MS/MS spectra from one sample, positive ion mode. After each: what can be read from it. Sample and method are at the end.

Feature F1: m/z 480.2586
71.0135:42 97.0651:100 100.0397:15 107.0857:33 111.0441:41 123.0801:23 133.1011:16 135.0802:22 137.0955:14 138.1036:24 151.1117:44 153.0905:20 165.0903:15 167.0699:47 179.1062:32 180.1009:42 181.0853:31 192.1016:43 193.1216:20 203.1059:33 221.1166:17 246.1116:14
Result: Best ion formula, uncertain: C25H38NO8+. Eluted at 13.1 min.
Peak formulas, by exact mass: 71.0135 = C3H3O2+ | 97.0651 = C6H9O+ | 100.0397 = C4H6NO2+ | 107.0857 = C8H11+ | 111.0441 = C6H7O2+ | 123.0801 = C8H11O+ | 133.1011 = C10H13+ | 135.0802 = C9H11O+ | 151.1117 = C10H15O+ | 153.0905 = C9H13O2+ | 167.0699 = C9H11O3+ | 179.1062 = C11H15O2+ | 192.1016 = C11H14NO2+

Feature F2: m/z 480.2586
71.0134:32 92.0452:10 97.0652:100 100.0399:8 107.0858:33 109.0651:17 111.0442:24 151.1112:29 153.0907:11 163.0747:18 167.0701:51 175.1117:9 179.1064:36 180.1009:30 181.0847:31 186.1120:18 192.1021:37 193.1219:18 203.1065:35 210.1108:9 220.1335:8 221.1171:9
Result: Best ion formula, uncertain: C25H38NO8+. Eluted at 13.1 min.
Peak formulas, by exact mass: 71.0134 = C3H3O2+ | 97.0652 = C6H9O+ | 100.0399 = C4H6NO2+ | 107.0858 = C8H11+ | 109.0651 = C7H9O+ | 111.0442 = C6H7O2+ | 151.1112 = C10H15O+ | 153.0907 = C9H13O2+ | 167.0701 = C9H11O3+ | 175.1117 = C12H15O+ | 179.1064 = C11H15O2+ | 192.1021 = C11H14NO2+ | 193.1219 = C12H17O2+ | 203.1065 = C13H15O2+ | 220.1335 = C13H18NO2+ | 221.1171 = C13H17O3+

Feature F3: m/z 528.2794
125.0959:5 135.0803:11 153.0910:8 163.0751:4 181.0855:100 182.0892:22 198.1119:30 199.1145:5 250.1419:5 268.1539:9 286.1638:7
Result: Best ion formula, uncertain: C26H42NO10+. Another ion of the same compound would help confirm this. Eluted at 13.1 min.
Peak formulas, by exact mass: 125.0959 = C8H13O+ | 135.0803 = C9H11O+ | 153.0910 = C9H13O2+ | 163.0751 = C10H11O2+ | 181.0855 = C10H13O3+ | 268.1539 = C14H22NO4+

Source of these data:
Mass spectrometer: Q Exactive
Preparation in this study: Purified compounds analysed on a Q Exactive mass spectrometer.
This injection: run type: standard; method: Q Exactive
Study: Theonella swinhoei standards
